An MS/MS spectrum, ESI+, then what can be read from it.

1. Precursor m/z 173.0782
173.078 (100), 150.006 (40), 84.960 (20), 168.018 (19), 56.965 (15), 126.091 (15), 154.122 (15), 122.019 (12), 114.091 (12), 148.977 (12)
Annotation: Formula: undetermined. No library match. RT = 74 s

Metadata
Organism or sample type: Homo sapiens
Acquired on: Q Exactive
Study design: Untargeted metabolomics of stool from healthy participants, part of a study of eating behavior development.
Clinical group: healthy
Extract: ethanol-water (9:1)
Material: stool
Method: C18 RP-UHPLC, Q Exactive, positive mode
Data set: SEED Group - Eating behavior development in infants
Tags: Metabolomics
